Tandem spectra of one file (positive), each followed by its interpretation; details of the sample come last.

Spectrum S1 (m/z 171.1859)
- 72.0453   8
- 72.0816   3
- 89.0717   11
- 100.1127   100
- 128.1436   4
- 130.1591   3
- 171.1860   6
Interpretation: C10H23N2+; most likely C10H22N2 as [M+H]+. No structure assigned. Confidence 0.89. tR 503 s.
Assigned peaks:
  m/z 171.1860 precursor
  m/z 128.1436 C8H18N+ (C2H5N lost)
  m/z 100.1127 C6H14N+ (C4H9N lost)

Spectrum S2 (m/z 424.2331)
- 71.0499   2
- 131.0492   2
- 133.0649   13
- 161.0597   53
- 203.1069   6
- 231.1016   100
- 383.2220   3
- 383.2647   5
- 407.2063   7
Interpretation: Tentatively CC(C)C(=O)OCc1ccc(C2(COC(=O)C(C)C)CO2)c(OC(=O)C(C)C)c1 (C22H30O7, [M+NH4]+). Confidence 0.59. tR 290 s.
Assigned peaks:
  m/z 407.2063 C22H31O7+ (NH3 lost)
  m/z 231.1016 C14H15O3+
  m/z 203.1069 C13H15O2+
  m/z 161.0597 C10H9O2+
  m/z 133.0649 C9H9O+
Candidates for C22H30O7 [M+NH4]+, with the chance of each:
  CC(C)C(=O)OCc1ccc(C2(COC(=O)C(C)C)CO2)c(OC(=O)C(C)C)c1 (0.59)
  none of these (0.41)

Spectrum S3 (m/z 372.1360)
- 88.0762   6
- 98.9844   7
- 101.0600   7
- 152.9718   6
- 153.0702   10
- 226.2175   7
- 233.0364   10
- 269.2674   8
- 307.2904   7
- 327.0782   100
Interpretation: Ion formula probably C20H23NO4P+. Confidence 0.50. tR 271 s.
Assigned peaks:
  m/z 327.0782 C18H16O4P+ (C2H7N lost)
  m/z 233.0364 C12H10O3P+
  m/z 153.0702 C12H9+
  m/z 98.9844 H4O4P+
  m/z 88.0762 C4H10NO+

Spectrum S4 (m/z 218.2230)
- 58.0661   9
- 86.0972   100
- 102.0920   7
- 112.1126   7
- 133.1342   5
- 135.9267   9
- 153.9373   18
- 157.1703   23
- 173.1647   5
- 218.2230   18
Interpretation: C11H28N3O+; most likely C11H27N3O as [M+H]+. No structure assigned. Confidence 0.90. tR 512 s.
Assigned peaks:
  m/z 218.2230 precursor
  m/z 173.1647 C9H21N2O+ (C2H7N lost)
  m/z 157.1703 C9H21N2+ (C2H7NO lost)
  m/z 133.1342 C6H17N2O+ (C5H11N lost)
  m/z 112.1126 C7H14N+
  m/z 102.0920 C5H12NO+
  m/z 86.0972 C5H12N+
  m/z 58.0661 C3H8N+

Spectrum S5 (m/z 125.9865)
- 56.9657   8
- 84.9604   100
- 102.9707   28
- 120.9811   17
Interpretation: Reads as calcium adduct ion (CaC3H4NO2+). Confidence 0.65. tR 340 s.

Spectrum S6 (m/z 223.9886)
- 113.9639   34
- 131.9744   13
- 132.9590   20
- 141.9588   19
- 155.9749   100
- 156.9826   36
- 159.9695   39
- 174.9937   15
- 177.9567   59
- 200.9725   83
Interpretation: Reads as inorganic or metal-containing ion. Confidence 0.80. tR 313 s.

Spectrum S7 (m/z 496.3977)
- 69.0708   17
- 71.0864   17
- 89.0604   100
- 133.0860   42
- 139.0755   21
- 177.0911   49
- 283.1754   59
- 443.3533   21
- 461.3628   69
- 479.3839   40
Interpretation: Neutral losses: H2O + NH3 to 461.3628. tR 372 s.

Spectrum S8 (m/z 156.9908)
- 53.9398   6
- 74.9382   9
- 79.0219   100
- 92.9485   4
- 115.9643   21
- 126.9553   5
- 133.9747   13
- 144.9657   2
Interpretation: Reads as inorganic or metal-containing ion. Confidence 0.80. tR 266 s.

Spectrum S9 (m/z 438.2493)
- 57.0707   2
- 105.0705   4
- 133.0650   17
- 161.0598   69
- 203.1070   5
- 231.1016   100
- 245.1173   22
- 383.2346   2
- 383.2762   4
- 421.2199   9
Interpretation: Ion formula probably C23H36NO7+. Confidence 0.82. tR 305 s.
Assigned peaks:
  m/z 245.1173 C15H17O3+
  m/z 231.1016 C14H15O3+
  m/z 203.1070 C13H15O2+
  m/z 161.0598 C10H9O2+
  m/z 133.0650 C9H9O+

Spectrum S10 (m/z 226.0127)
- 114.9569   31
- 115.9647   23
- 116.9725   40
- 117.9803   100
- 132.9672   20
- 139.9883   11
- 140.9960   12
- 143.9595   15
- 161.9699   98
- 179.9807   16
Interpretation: Reads as inorganic or metal-containing ion. Confidence 0.80. tR 354 s.

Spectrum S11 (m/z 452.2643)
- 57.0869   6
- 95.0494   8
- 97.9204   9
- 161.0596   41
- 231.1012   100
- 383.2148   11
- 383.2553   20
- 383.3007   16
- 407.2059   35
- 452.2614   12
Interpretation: Neutral losses: C2H7N to 407.2059. tR 290 s.

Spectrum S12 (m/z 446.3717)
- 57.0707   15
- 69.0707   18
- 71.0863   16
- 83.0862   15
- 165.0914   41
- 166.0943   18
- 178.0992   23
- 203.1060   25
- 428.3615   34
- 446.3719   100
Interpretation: The ion is C29H49O3+. What was isolated is the M+1 isotope of that ion. Confidence 0.93. tR 454 s.

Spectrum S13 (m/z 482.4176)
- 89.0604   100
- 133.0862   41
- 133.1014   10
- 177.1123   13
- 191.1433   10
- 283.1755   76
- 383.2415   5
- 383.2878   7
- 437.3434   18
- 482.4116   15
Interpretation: No confident match or formula. tR 403 s.

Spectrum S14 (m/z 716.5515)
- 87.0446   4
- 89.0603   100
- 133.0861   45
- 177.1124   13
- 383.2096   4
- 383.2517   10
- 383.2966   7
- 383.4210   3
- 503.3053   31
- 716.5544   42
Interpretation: C36H78NO12+; most likely C36H74O12 as [M+NH4]+. No structure assigned. Confidence 0.75. tR 361 s.
Assigned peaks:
  m/z 716.5544 precursor
  m/z 503.3053 C22H47O12+
  m/z 383.2966 C26H39O2+
  m/z 177.1124 C8H17O4+
  m/z 133.0861 C6H13O3+
  m/z 89.0603 C4H9O2+
  m/z 87.0446 C4H7O2+
Candidates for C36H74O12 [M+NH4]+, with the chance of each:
  CCCCCCCCCCCCCCOCCOCCOCCOCCOCCOCCOCCOCCOCCOCCOCCO (0.46)
  none of these (0.54)

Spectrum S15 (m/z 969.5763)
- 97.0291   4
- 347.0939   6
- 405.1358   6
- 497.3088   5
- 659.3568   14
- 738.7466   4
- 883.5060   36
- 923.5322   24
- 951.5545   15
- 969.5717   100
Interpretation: Unassigned. tR 408 s.

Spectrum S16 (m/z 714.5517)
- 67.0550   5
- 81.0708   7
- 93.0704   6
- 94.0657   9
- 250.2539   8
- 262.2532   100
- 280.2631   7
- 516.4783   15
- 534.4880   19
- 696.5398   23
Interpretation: A weak lead: HexCer 34:2;O3, C40H75NO9, [M+H]+. Confidence 0.62. tR 451 s.
Assigned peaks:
  m/z 696.5398 C40H74NO8+ (H2O lost)
  m/z 534.4880 C34H64NO3+
  m/z 516.4783 C34H62NO2+
  m/z 280.2631 C18H34NO+
  m/z 262.2532 C18H32N+
  m/z 250.2539 C17H32N+
  m/z 94.0657 C6H8N+
  m/z 93.0704 C7H9+
  m/z 81.0708 C6H9+
  m/z 67.0550 C5H7+

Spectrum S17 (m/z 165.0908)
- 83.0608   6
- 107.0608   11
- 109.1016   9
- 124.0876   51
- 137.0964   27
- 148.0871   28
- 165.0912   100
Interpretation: The ion is C10H13O2+. May be an in-source fragment. tR 454 s.

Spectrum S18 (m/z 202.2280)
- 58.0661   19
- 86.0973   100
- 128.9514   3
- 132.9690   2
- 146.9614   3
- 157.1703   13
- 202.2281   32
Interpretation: Ion formula probably C11H28N3+. This spectrum alone may not be enough to confirm it. Confidence 0.84. tR 515 s.
Assigned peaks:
  m/z 202.2281 precursor
  m/z 157.1703 C9H21N2+ (C2H7N lost)
  m/z 86.0973 C5H12N+
  m/z 58.0661 C3H8N+
Candidates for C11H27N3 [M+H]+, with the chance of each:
  2,6,10-Trimethyl-2,6,10-triazaundecane, CN(C)CCCN(C)CCCN(C)C (0.44)
  none of these (0.56)

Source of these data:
Organism: Antidesma acidum
Acquired on: Q Exactive
Material: leaves
Method: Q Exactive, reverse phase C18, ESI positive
Extract: ethyl acetate (100%)
Dataset: sdiv ecometabolomics toydataset
Keywords: ecometabolomics
Repository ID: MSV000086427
